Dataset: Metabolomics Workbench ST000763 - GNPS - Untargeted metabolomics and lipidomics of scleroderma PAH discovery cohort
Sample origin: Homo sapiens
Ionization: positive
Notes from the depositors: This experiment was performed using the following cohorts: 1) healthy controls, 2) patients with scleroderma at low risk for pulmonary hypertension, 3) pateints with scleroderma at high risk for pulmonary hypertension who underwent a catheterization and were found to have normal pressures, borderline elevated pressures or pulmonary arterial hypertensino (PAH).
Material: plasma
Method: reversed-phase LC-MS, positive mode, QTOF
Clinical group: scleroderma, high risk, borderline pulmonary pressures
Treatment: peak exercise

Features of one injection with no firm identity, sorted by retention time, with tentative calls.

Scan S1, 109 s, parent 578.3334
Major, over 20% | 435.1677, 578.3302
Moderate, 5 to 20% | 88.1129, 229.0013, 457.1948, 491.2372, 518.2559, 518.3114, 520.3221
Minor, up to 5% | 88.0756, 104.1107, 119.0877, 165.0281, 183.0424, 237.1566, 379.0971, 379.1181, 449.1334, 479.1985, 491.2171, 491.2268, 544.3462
Neutral losses: C2H4O2 to 518.3114. Low-mass fragments fit 88.1129 C5H14N+. No confident formula. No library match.

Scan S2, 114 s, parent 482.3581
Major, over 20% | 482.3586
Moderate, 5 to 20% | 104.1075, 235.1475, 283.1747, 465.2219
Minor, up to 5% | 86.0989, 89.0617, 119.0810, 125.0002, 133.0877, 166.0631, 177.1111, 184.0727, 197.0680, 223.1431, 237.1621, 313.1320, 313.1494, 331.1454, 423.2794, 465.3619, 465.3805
Low-mass fragments fit 119.0810 C4H11N2O2+, 104.1075 C5H14NO+. No confident formula. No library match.

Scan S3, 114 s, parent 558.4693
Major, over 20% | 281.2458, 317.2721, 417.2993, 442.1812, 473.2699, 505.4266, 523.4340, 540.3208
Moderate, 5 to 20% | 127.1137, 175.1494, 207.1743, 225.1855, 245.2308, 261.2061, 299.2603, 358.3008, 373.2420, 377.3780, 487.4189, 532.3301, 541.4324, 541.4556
Ion formula probably C32H64NO6+. This scan alone may not settle the call.

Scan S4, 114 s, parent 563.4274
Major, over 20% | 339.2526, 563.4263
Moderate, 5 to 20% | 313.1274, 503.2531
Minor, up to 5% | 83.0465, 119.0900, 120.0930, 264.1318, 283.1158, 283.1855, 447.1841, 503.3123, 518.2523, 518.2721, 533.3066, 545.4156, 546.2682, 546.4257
Ion formula probably C32H60NaO6+. This ion alone may not settle the call.

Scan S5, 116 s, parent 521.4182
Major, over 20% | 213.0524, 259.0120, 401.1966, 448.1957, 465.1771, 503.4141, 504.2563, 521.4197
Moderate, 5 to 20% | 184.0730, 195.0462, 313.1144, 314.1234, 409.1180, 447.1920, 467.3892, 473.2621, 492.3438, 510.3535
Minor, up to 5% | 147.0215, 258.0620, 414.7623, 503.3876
Ion formula probably C32H57O5+. Much of the strong signal is not assigned to this ion.

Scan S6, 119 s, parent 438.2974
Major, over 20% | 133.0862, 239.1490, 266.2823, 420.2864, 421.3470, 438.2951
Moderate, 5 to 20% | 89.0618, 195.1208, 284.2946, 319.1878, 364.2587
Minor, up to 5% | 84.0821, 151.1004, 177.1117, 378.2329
Neutral losses: H2O to 420.2864. Low-mass fragments fit 133.0862 C6H13O3+. No confident formula. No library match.

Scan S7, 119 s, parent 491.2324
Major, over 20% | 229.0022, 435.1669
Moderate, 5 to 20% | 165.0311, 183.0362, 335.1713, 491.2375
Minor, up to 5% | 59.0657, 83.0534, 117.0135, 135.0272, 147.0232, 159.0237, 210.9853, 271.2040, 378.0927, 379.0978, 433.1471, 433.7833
Ion formula probably C23H41O7P2+.

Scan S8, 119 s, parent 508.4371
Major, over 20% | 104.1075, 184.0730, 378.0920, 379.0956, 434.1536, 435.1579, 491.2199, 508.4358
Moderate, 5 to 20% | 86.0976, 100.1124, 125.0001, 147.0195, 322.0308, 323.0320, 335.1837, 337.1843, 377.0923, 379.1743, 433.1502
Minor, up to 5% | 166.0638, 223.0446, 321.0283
Low-mass fragments fit 104.1075 C5H14NO+, 100.1124 C6H14N+. No confident formula. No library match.

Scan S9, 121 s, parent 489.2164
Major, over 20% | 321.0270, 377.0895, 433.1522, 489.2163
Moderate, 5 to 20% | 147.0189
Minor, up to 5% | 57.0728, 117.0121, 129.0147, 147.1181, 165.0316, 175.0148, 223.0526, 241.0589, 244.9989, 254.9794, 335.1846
Ion formula probably C23H39O7P2+. This ion alone may not settle the call. (p = 0.69).
Annotated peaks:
- 489.2163: C23H39O7P2+ (precursor)
- 433.1522: C19H31O7P2+ loss of C4H8
- 377.0895: C15H23O7P2+
- 175.0148: C6H8O4P+

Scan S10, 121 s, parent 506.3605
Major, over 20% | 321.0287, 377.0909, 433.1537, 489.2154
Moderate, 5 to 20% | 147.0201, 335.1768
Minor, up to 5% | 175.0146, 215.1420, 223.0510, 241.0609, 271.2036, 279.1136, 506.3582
Ion formula probably C26H53NO6P+. Much of the strong signal is not assigned to this ion.

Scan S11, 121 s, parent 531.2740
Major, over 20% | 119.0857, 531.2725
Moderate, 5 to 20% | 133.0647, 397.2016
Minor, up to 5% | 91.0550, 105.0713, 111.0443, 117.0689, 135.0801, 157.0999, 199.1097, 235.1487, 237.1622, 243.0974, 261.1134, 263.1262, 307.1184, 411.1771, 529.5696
Ion formula probably C33H39O6+. This ion alone may not settle the call. (p = 0.84).
Annotated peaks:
- 531.2725: C33H39O6+ (precursor)
- 397.2016: C24H29O5+
- 307.1184: C16H19O6+
- 235.1487: C18H19+
- 133.0647: C9H9O+
- 119.0857: C9H11+

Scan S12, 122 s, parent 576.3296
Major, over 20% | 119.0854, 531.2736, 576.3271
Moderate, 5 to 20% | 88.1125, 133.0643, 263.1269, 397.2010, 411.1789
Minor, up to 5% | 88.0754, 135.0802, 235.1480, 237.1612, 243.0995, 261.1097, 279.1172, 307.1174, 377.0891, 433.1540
Neutral losses: C2H7N to 531.2736. Formula candidates: C28H51NO9P+ (score 0.64, explains 95%); C35H46NO6+ (score 0.27, explains 93%). If right, neutral C28H50NO9P, [M+H]+. Assuming C28H51NO9P+: main product ions: 531.2736 C26H44O9P+, 411.1789 C17H32O9P+, 263.1269 C15H19O4+, 133.0643 C9H9O+, 119.0854 C9H11+, 88.1125 C5H14N+, 88.0754 C4H10NO+. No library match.

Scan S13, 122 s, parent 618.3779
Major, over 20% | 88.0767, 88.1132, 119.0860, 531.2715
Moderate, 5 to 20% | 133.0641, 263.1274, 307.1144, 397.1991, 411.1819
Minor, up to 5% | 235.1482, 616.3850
Low-mass fragments fit 119.0860 C9H11+, 88.0767 C4H10NO+. No confident formula. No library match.

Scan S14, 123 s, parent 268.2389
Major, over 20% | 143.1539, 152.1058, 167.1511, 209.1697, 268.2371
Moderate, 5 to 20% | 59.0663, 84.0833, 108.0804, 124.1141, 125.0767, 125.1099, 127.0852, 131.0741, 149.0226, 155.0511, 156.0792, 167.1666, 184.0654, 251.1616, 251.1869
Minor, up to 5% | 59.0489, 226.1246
Low-mass fragments fit 143.1539 C8H19N2+, 108.0804 C7H10N+. No confident formula. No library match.

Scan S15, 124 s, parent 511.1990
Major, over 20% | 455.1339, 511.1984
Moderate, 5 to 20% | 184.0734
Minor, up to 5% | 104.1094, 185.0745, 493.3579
C23H38NaO7P2+; most likely C23H38O7P2 as [M+Na]+. No structure assigned. This ion alone may not settle the call. (p = 0.72).
Annotated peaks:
- 511.1984: C23H38NaO7P2+ (precursor)
- 455.1339: C19H30NaO7P2+ loss of C4H8
- 184.0734: C9H12O4+•

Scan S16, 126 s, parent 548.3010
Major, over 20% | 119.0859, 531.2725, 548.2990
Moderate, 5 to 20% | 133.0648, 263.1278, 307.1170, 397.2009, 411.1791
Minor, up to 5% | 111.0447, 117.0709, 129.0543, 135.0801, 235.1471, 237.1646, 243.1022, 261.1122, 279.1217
C33H42NO6+; most likely C33H38O6 as [M+NH4]+. No structure assigned. (p = 0.90).
Annotated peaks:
- 548.2990: C33H42NO6+ (precursor)
- 531.2725: C33H39O6+ loss of NH3
- 411.1791: C24H27O6+
- 397.2009: C24H29O5+
- 307.1170: C16H19O6+
- 263.1278: C15H19O4+
- 133.0648: C9H9O+
- 119.0859: C9H11+

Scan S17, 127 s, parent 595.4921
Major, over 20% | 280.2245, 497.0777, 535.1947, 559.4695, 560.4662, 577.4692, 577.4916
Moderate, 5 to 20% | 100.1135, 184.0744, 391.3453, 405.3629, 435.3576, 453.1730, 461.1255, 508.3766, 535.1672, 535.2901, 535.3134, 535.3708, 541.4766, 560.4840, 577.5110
Ion formula probably C36H67O6+. This scan alone may not settle the call.

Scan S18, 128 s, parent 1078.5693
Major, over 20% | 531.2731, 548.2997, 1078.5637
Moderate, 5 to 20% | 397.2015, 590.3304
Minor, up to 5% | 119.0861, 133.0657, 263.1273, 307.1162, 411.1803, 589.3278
Ion formula probably C66H80NO12+. This ion alone may not settle the call. Much of the strong signal is not assigned to this ion.

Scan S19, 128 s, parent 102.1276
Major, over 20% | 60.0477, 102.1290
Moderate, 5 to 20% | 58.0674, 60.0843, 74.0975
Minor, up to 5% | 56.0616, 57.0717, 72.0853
Ion formula probably C6H16N+.

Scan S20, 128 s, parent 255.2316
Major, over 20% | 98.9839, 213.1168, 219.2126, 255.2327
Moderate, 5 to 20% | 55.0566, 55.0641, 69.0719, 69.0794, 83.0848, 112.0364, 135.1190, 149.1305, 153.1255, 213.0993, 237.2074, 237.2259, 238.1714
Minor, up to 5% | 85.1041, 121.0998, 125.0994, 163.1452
C16H31O2+; most likely C16H30O2 as [M+H]+. No structure assigned.

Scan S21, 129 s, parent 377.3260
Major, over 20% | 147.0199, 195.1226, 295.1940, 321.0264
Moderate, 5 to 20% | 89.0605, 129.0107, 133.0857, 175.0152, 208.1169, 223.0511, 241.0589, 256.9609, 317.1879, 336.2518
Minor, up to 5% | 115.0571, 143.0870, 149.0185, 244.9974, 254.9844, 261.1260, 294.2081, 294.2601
Ion formula probably C21H45O5+. This scan alone may not settle the call.

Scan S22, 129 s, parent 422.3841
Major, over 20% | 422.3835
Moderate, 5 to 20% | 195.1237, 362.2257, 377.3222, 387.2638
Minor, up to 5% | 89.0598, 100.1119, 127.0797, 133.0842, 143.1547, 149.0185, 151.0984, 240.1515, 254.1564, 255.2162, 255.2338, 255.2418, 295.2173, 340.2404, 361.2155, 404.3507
Low-mass fragments fit 143.1547 C8H19N2+, 100.1119 C6H14N+. No confident formula. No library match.
